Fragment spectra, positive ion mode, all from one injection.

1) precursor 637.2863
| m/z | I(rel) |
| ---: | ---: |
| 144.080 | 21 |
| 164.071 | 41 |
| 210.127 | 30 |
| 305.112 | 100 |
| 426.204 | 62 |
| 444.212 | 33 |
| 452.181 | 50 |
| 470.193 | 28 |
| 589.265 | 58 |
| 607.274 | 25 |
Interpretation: Losses from the precursor: CH2O to 607.274. Small ions: 144.080 C10H10N+. Formula candidates: C33H41N4O9+, score 0.15. tR 5.0 min.

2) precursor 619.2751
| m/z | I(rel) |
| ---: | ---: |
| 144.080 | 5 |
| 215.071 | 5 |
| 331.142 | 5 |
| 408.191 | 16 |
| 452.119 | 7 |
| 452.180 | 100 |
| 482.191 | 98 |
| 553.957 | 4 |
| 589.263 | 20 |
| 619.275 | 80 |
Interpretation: C33H39N4O8+; most likely C33H38N4O8 as [M+H]+. No structure assigned. (p = 0.74). tR 5.1 min.

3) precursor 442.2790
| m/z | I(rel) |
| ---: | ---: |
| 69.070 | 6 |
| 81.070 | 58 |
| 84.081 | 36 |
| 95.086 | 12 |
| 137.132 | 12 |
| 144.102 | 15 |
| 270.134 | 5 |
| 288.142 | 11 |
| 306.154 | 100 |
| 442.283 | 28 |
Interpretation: The ion is C23H40NO7+. A better scan would help confirm this. (p = 0.94). tR 5.1 min.

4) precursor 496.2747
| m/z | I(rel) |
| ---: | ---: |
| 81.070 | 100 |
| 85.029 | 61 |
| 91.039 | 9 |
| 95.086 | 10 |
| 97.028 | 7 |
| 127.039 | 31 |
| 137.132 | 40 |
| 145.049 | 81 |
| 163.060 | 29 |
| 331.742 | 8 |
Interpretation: Tentatively Jasminoside N, CC(C)=CCCC(C)=CCOC1OC(COC2OC(CO)C(O)C(O)C2O)C(O)C(O)C1O or a related isomer (C22H38O11, [M+NH4]+). Likely class: Prenol lipids. (p = 0.51). tR 5.2 min.
Possible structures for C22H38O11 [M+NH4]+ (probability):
- Jasminoside N, CC(C)=CCCC(C)=CCOC1OC(COC2OC(CO)C(O)C(O)C2O)C(O)C(O)C1O, p=0.12
- C=CC(C)(CCC=C(C)C)OC1OC(CO)C(OC2OC(CO)C(O)C(O)C2O)C(O)C1O, p=0.09
- CC(C)=CCCC(C)=CCOC1OC(CO)C(OC2OC(CO)C(O)C(O)C2O)C(O)C1O, p=0.06
- C=CC(C)(CCC=C(C)C)OC1OC(COC2OC(CO)C(O)C(O)C2O)C(O)C(O)C1O (in silico), p=0.03
- not listed, p=0.70

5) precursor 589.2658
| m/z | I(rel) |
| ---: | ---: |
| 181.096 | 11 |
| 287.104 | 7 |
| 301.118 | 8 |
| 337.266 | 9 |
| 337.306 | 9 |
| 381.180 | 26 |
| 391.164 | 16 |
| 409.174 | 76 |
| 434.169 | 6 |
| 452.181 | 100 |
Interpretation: C32H37N4O7+; most likely C32H36N4O7 as [M+H]+. No structure assigned. (p = 0.75). tR 5.3 min.

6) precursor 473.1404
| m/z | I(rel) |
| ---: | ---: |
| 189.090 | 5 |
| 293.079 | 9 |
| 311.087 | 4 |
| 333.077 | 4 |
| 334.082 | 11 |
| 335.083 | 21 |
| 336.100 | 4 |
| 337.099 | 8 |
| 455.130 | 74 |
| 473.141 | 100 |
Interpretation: Losses from the precursor: H2O to 455.130, C6H12O6 to 293.079. C22H26NaO10+; most likely C22H26O10 as [M+Na]+. No structure assigned. A better scan would help confirm this. (p = 0.87). tR 5.3 min.
Possible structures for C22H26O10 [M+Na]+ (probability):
- COc1cc(C(=O)C(CO)Oc2c(OC)cc(C(=O)CCO)cc2OC)cc(OC)c1O (in silico), p=0.13
- COc1cc(C(=O)C(CO)Oc2c(OC)cc(C3OC3CO)cc2OC)cc(OC)c1O (in silico), p=0.03
- not listed, p=0.84

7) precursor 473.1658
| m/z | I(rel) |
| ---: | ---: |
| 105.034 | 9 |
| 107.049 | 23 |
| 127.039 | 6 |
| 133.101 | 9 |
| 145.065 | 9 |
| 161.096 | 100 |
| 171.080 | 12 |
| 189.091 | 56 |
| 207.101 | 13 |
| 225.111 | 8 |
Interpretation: C21H29O12+; most likely C21H28O12 as [M+H]+. No structure assigned. A better scan would help confirm this. (p = 0.72). tR 5.4 min.

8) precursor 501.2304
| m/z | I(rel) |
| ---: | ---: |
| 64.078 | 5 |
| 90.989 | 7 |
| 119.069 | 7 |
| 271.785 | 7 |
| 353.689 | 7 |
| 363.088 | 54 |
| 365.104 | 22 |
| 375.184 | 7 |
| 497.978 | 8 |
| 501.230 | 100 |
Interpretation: Best ion formula, uncertain: C22H38NaO11+. A better scan would help confirm this. tR 5.5 min.

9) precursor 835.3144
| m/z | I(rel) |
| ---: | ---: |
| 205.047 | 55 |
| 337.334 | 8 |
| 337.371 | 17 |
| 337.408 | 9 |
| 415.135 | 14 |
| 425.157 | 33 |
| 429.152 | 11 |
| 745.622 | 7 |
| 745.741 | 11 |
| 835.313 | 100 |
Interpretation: C42H52NaO16+; most likely C42H52O16 as [M+Na]+. No structure assigned. A better scan would help confirm this. (p = 0.71). tR 5.6 min.
Possible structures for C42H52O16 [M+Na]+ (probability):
- COc1cc(C(O)C(CO)Oc2c(OC)cc(C(O)C(CO)Oc3c(OC)cc(C4Oc5c(OC)cc(CCCO)cc5C4CO)cc3OC)cc2OC)ccc1O (in silico), p=0.14
- not listed, p=0.86

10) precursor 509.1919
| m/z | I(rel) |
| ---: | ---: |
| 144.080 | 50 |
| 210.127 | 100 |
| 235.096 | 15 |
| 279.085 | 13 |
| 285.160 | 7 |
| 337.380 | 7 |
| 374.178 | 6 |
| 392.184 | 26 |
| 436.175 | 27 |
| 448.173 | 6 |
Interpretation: Small ions: 144.080 C10H10N+. tR 5.7 min.

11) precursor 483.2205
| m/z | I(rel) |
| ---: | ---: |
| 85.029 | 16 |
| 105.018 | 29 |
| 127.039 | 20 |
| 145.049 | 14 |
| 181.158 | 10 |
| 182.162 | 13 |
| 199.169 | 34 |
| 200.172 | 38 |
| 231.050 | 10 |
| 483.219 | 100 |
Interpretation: Small ions: 105.018 C3H5O4+, 85.029 C4H5O2+. tR 5.8 min.

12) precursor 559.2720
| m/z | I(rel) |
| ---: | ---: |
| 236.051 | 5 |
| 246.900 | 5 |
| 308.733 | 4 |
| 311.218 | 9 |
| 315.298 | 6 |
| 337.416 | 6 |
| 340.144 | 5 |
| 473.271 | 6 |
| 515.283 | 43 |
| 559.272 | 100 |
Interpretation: Losses from the precursor: CO2 to 515.283, C3H2O3 to 473.271. tR 5.8 min.

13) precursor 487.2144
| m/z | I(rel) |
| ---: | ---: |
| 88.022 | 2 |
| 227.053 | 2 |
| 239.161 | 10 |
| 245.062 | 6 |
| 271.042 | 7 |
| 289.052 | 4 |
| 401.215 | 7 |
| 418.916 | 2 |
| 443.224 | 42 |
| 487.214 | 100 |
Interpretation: Losses from the precursor: CO2 to 443.224, C3H2O3 to 401.215. C21H36NaO11+; most likely C21H36O11 as [M+Na]+. No structure assigned. (p = 0.81). tR 5.8 min.

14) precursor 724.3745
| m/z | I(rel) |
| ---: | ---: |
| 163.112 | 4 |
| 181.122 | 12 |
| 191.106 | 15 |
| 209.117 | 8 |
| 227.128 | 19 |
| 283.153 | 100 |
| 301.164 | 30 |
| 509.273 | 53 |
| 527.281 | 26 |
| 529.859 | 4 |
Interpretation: C33H58NO16+; most likely C33H54O16 as [M+NH4]+. No structure assigned. A better scan would help confirm this. (p = 0.74). tR 5.8 min.

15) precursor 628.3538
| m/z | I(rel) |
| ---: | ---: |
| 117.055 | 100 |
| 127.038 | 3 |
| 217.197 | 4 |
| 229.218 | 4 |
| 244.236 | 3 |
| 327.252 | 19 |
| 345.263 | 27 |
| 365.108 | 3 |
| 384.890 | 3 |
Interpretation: C28H54NO14+; most likely C28H50O14 as [M+NH4]+. No structure assigned. A better scan would help confirm this. (p = 0.84). tR 6.0 min.

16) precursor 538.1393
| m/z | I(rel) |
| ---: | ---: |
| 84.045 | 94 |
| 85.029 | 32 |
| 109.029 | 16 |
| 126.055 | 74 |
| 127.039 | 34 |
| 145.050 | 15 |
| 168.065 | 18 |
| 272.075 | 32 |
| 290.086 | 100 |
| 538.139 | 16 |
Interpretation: Best ion formula, uncertain: C20H28NO16+. (p = 0.75). tR 6.0 min.

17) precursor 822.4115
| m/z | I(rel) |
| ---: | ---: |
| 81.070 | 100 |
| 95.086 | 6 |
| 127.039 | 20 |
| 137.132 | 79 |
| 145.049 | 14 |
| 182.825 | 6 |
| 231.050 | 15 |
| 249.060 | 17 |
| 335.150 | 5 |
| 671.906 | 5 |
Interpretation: Best ion formula, uncertain: C38H64NO18+. (p = 0.58). tR 6.2 min.

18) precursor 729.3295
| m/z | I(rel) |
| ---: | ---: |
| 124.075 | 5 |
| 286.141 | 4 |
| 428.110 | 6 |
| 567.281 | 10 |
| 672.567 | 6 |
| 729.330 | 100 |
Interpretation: Best ion formula, uncertain: C33H54NaO16+. Another ion of the same compound would help confirm this. tR 6.2 min.

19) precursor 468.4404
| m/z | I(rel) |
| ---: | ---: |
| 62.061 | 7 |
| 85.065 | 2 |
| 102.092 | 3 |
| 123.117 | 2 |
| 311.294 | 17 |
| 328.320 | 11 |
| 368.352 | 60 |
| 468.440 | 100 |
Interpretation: Likely CCCCCCCCCCCCCCCCCC(=O)OCCN1C(C)(C)CC(O)CC1(C)C or a close isomer (C29H57NO3, [M+H]+). Likely class: Fatty Acyls. (p = 0.71). tR 7.6 min.
Possible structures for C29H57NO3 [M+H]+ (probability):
- CCCCCCCCCCCCCCCCCC(=O)OCCN1C(C)(C)CC(O)CC1(C)C, p=0.71
- not listed, p=0.29

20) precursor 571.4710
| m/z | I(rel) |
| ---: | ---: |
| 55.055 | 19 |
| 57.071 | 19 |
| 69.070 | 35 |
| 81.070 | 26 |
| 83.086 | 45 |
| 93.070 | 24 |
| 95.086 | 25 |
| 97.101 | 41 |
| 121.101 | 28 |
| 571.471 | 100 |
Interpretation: Best ion formula, uncertain: C37H63O4+. tR 7.7 min.

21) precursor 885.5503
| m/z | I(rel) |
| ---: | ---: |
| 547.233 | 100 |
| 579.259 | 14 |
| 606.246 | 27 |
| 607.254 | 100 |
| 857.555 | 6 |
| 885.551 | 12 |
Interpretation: Tentatively Pheophytin-b, C=Cc1c(C)c2cc3nc(c4c5[nH]c(cc6nc(cc1[nH]2)C(C=O)=C6CC)c(C)c5C(=O)C4C(=O)OC)C(CCC(=O)OCC=C(C)CCCC(C)CCCC(C)CCCC(C)C)C3C or a related isomer (C55H72N4O6, [M+H]+). Likely class: Tetrapyrroles and derivatives. (p = 0.67). tR 7.7 min.
Possible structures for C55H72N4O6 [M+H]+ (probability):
- Pheophytin-b, C=Cc1c(C)c2cc3nc(c4c5[nH]c(cc6nc(cc1[nH]2)C(C=O)=C6CC)c(C)c5C(=O)C4C(=O)OC)C(CCC(=O)OCC=C(C)CCCC(C)CCCC(C)CCCC(C)C)C3C, p=0.67
- not listed, p=0.33

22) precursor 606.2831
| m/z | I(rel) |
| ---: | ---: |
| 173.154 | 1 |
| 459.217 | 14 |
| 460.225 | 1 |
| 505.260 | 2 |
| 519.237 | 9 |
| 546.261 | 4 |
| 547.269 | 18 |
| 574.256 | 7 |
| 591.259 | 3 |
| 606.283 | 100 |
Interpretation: Losses from the precursor: CH4O to 574.256, C2H4O2 to 546.261. Formula candidates: C31H45NO9P+, score 0.14. tR 7.9 min.

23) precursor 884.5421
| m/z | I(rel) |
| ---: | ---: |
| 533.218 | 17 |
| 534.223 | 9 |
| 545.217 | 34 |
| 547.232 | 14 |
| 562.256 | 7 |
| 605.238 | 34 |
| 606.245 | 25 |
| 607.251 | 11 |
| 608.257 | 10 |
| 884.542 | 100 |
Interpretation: Best ion formula, uncertain: C55H71N4O6+. The selected precursor is its M+1 isotope peak. (p = 0.67). tR 7.9 min.

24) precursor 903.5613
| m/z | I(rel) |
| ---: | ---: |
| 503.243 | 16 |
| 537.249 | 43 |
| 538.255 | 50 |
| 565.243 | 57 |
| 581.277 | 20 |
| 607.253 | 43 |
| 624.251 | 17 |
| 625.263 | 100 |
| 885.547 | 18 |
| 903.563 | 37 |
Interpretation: Tentatively C=Cc1c(C)c2cc3nc(c4c5nc(cc6[nH]c(cc1[nH]2)c(C)c6CC)C(C)=C5C(=O)OC4(O)C(=O)OC)C(CCC(=O)OCC=C(C)CCCC(C)CCCC(C)CCCC(C)C)C3C or a related isomer (C55H74N4O7, [M+H]+). Likely class: Tetrapyrroles and derivatives. (p = 0.62). tR 8.1 min.
Possible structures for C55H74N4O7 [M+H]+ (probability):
- C=Cc1c(C)c2cc3nc(c4c5nc(cc6[nH]c(cc1[nH]2)c(C)c6CC)C(C)=C5C(=O)OC4(O)C(=O)OC)C(CCC(=O)OCC=C(C)CCCC(C)CCCC(C)CCCC(C)C)C3C, p=0.62
- not listed, p=0.38

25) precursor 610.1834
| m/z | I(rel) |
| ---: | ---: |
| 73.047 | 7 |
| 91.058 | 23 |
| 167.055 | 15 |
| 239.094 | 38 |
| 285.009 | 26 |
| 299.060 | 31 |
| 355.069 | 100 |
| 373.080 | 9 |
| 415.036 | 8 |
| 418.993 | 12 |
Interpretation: Reads as siloxane background ion. (p = 0.95). tR 8.1 min.

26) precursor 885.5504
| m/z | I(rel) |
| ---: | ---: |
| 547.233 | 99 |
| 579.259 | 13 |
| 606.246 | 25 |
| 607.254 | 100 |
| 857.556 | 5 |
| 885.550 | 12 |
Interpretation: Tentatively Pheophytin-b, C=Cc1c(C)c2cc3nc(c4c5[nH]c(cc6nc(cc1[nH]2)C(C=O)=C6CC)c(C)c5C(=O)C4C(=O)OC)C(CCC(=O)OCC=C(C)CCCC(C)CCCC(C)CCCC(C)C)C3C or a related isomer (C55H72N4O6, [M+H]+). Likely class: Tetrapyrroles and derivatives. (p = 0.67). tR 8.1 min.
Possible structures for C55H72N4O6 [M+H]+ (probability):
- Pheophytin-b, C=Cc1c(C)c2cc3nc(c4c5[nH]c(cc6nc(cc1[nH]2)C(C=O)=C6CC)c(C)c5C(=O)C4C(=O)OC)C(CCC(=O)OCC=C(C)CCCC(C)CCCC(C)CCCC(C)C)C3C, p=0.67
- not listed, p=0.33

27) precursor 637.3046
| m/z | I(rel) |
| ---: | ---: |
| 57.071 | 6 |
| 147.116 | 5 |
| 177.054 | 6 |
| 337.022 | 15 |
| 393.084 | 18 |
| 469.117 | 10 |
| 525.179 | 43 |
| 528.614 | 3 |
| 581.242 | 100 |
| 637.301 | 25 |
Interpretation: Losses from the precursor: C4H8 to 581.242. C37H41N4O6+; most likely C37H40N4O6 as [M+H]+. No structure assigned. A better scan would help confirm this. (p = 0.70). tR 8.2 min.
Possible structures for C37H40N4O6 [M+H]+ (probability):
- C=Cc1c(C)c2cc3nc(c(CC(=O)OC)c4nc(cc5[nH]c(cc1[nH]2)c(C)c5CC)C(C)=C4C(=O)OC)C(=CCC(=O)OC)C3C, p=0.16
- not listed, p=0.84

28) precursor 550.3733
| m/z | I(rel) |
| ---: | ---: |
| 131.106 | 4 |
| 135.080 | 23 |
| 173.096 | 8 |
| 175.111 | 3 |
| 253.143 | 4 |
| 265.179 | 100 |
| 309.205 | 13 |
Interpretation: [M+NH4]+ of C31H48O7; best candidate, uncertain: CCCCOCCOCC(O)COc1ccc(C(C)(C)c2ccc(OCC(O)COCCCC)cc2)cc1. Likely class: Benzene and substituted derivatives. (p = 0.65). tR 8.3 min.
Possible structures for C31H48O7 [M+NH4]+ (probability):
- CCCCOCCOCC(O)COc1ccc(C(C)(C)c2ccc(OCC(O)COCCCC)cc2)cc1, p=0.65
- CC(C)COCCOCC(O)COc1ccc(C(C)(C)c2ccc(OCC(O)COCC(C)C)cc2)cc1 (in silico), p=0.03
- not listed, p=0.32

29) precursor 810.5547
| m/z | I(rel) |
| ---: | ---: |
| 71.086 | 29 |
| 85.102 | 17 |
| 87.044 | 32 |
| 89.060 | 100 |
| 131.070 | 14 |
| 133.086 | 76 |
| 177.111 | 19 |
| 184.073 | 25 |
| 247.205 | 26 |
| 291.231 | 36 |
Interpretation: Tentatively CCCCCCCCCc1ccc(OCCOCCOCCOCCOCCOCCOCCOCCOCCOCCOCCOCCOCCO)cc1 or a related isomer (C41H76O14, [M+NH4]+). (p = 0.52). tR 8.4 min.
Possible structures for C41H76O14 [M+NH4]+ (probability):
- CCCCCCCCCc1ccc(OCCOCCOCCOCCOCCOCCOCCOCCOCCOCCOCCOCCOCCO)cc1, p=0.23
- CCCCCCC(C)(C)c1ccc(OCCOCCOCCOCCOCCOCCOCCOCCOCCOCCOCCOCCOCCO)cc1, p=0.05
- CCC(C)CCC(CC)c1ccc(OCCOCCOCCOCCOCCOCCOCCOCCOCCOCCOCCOCCOCCO)cc1, p=0.05
- CCCCCC(C)(CC)c1ccc(OCCOCCOCCOCCOCCOCCOCCOCCOCCOCCOCCOCCOCCO)cc1, p=0.03
- not listed, p=0.64

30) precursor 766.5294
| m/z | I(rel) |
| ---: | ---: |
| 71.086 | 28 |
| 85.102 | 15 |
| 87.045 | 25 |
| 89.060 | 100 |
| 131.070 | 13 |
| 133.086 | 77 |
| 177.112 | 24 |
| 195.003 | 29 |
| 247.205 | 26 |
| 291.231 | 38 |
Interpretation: Tentatively CCCCCCCCCc1ccc(OCCOCCOCCOCCOCCOCCOCCOCCOCCOCCOCCOCCO)cc1 or a related isomer (C39H72O13, [M+NH4]+). (p = 0.52). tR 8.4 min.
Possible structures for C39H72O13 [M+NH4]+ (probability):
- CCCCCCCCCc1ccc(OCCOCCOCCOCCOCCOCCOCCOCCOCCOCCOCCOCCO)cc1, p=0.33
- CCCCCCC(C)(C)c1ccc(OCCOCCOCCOCCOCCOCCOCCOCCOCCOCCOCCOCCO)cc1, p=0.04
- not listed, p=0.63

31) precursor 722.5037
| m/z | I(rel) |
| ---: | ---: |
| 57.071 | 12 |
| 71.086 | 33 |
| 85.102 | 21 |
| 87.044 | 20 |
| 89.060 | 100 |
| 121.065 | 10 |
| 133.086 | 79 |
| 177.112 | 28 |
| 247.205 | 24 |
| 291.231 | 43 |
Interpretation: Tentatively CCCCCCCCCc1ccc(OCCOCCOCCOCCOCCOCCOCCOCCOCCOCCOCCO)cc1 or a related isomer (C37H68O12, [M+NH4]+). Likely class: Phenol ethers. (p = 0.52). tR 8.4 min.
Possible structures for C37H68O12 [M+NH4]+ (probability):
- CCCCCCCCCc1ccc(OCCOCCOCCOCCOCCOCCOCCOCCOCCOCCOCCO)cc1, p=0.37
- CCCCCCC(C)(C)c1ccc(OCCOCCOCCOCCOCCOCCOCCOCCOCCOCCOCCO)cc1, p=0.11
- CCC(C)CCC(CC)c1ccc(OCCOCCOCCOCCOCCOCCOCCOCCOCCOCCOCCO)cc1, p=0.06
- not listed, p=0.46

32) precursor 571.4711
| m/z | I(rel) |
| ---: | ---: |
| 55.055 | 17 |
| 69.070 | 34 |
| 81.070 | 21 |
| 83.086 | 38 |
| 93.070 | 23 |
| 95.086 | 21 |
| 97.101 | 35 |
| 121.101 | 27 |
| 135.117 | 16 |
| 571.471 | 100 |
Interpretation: Best ion formula, uncertain: C37H63O4+. tR 8.4 min.

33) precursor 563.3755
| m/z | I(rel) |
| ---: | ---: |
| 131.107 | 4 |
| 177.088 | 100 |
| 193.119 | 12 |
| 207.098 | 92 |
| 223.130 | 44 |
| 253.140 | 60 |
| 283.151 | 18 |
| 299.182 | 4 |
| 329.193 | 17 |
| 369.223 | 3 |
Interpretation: Formula candidates: C27H56NaO10+, score 0.22. tR 8.4 min.

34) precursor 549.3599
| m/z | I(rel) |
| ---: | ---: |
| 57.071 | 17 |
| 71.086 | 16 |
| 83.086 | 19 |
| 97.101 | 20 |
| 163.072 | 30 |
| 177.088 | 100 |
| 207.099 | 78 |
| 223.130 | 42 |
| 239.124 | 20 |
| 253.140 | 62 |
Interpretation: Small ions: 97.101 C7H13+, 83.086 C6H11+, 71.086 C5H11+, 57.071 C4H9+. tR 8.5 min.

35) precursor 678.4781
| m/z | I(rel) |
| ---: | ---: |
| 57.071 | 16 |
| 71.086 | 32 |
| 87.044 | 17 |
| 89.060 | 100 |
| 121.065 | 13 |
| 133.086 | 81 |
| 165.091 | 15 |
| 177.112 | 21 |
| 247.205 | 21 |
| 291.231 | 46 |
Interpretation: Tentatively CC(C)CCCCCCc1ccc(OCCOCCOCCOCCOCCOCCOCCOCCOCCOCCO)cc1 or a related isomer (C35H64O11, [M+NH4]+). Likely class: Phenol ethers. (p = 0.52). tR 8.5 min.
Possible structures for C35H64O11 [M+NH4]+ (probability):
- CCCCCCCCCc1ccc(OCCOCCOCCOCCOCCOCCOCCOCCOCCOCCO)cc1, p=0.29
- CCCCCCC(C)(C)c1ccc(OCCOCCOCCOCCOCCOCCOCCOCCOCCOCCO)cc1, p=0.14
- CC(C)C(C)CC(C)(C)c1ccc(OCCOCCOCCOCCOCCOCCOCCOCCOCCOCCO)cc1, p=0.06
- CC(C)CCCCCCc1ccc(OCCOCCOCCOCCOCCOCCOCCOCCOCCOCCO)cc1, p=0.03
- not listed, p=0.48

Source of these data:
Species: Pyrrosia lingua
Instrument: Orbitrap Fusion
Run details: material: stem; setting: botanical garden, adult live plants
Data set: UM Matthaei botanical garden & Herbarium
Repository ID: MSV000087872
